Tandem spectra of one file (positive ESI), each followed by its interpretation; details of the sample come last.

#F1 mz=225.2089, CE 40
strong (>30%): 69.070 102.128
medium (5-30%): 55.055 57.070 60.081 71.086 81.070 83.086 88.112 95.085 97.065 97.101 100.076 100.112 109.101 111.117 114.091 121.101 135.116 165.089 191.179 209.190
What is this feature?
By mass alone: 102.128 C6H16N+, 100.112 C6H14N+, 88.112 C5H14N+, 60.081 C3H10N+. Formula: undetermined. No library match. RT 400 s.

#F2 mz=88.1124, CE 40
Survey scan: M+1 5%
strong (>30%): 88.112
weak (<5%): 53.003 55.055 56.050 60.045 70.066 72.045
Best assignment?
Formula: undetermined. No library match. RT 400 s.

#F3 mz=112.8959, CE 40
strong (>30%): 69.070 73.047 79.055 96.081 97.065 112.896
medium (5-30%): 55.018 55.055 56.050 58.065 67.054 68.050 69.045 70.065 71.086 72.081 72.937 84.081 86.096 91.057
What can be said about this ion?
Formula: undetermined. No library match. RT 401 s.

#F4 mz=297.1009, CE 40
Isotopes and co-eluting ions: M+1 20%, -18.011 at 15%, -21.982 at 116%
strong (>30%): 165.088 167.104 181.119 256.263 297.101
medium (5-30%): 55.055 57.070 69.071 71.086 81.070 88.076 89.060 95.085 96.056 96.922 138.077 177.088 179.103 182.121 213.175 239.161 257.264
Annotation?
By mass alone: 96.056 C4H6N3+, 95.085 C7H11+, 89.060 C4H9O2+, 88.076 C4H10NO+, 81.070 C6H9+, 71.086 C5H11+, 57.070 C4H9+, 55.055 C4H7+. Formula: undetermined. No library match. RT 401 s.

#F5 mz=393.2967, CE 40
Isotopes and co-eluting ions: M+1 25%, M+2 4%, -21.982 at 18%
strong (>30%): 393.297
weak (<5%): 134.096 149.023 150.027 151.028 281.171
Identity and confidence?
[M+Na]+ of C22H42O4, probably Di(2-ethylhexyl) adipate, CCCCC(CC)COC(=O)CCCCC(=O)OCC(CC)CCCC. RT 402 s.

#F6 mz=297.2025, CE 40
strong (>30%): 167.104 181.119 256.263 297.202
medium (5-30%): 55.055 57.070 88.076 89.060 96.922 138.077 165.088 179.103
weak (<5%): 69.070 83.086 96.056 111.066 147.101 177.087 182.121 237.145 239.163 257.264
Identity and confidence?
By mass alone: 89.060 C4H9O2+, 88.076 C4H10NO+, 57.070 C4H9+, 55.055 C4H7+. Formula: undetermined. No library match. RT 406 s.

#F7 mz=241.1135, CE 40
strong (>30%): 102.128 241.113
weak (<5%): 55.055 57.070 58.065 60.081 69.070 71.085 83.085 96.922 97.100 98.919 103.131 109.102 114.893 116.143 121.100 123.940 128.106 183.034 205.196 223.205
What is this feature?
By mass alone: 60.081 C3H10N+. Formula: undetermined. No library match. The spectrum may be mixed. RT 407 s.

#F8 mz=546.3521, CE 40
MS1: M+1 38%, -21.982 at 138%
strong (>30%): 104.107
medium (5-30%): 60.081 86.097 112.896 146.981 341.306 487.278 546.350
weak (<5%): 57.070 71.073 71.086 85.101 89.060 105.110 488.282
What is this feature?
Ion C26H54NNaO7P+, likely [M+Na]+ of C26H54NO7P; structure open. Likely class: Glycerophospholipids. Confidence 0.98. RT 408 s.
Fragment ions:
- 60.081 C3H10N+
- 86.097 C5H12N+
- 104.107 C5H14NO+
- 146.981 C2H5NaO4P+
- 341.306 C21H41O3+
- 546.350 C26H54NNaO7P+ (precursor)

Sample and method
Organism: Homo sapiens
Instrument: Thermo Q Exactive HF-X Orbitrap
Study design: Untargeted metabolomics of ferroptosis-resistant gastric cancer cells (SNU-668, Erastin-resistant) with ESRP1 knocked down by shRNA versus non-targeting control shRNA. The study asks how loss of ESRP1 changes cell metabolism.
Method: positive ion mode
Genotype: non-targeting control shRNA
Material: gastric cancer cells
Strain: SNU-668 Erastin-resistant
Sample metadata: treatment: Control
Dataset: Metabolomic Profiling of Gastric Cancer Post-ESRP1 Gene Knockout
